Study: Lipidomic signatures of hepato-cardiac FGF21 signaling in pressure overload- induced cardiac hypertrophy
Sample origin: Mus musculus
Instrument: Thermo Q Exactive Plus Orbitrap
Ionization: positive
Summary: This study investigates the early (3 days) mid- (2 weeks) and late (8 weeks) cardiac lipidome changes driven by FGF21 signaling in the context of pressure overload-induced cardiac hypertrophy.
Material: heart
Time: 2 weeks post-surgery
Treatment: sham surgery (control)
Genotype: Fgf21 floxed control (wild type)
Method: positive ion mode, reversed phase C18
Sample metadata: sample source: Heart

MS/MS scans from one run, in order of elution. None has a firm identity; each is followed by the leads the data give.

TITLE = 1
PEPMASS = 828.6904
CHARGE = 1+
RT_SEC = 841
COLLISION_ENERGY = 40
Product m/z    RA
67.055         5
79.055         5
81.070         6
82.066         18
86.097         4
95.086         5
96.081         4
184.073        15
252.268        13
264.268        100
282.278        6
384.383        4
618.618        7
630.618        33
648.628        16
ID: C48H94NO9+; most likely C48H93NO9 as [M+H]+. No structure assigned. Likely class: Sphingolipids. (p = 0.98)

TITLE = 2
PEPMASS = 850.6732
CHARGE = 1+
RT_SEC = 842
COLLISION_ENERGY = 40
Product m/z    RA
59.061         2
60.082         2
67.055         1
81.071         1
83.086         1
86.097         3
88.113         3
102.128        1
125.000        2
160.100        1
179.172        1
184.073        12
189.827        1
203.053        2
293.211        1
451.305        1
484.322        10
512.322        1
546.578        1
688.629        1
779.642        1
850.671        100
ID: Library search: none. No formula scored well. By mass alone: 88.113 C5H14N+, 86.097 C5H12N+, 59.061 C2H7N2+.

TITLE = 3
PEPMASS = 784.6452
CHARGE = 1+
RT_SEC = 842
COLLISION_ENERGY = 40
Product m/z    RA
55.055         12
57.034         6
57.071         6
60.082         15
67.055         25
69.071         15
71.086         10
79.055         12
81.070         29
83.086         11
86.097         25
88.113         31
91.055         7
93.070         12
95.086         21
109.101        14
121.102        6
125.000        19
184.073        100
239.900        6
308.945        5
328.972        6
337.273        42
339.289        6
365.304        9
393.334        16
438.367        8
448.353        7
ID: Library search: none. No formula scored well. By mass alone: 88.113 C5H14N+, 81.070 C6H9+, 67.055 C5H7+.
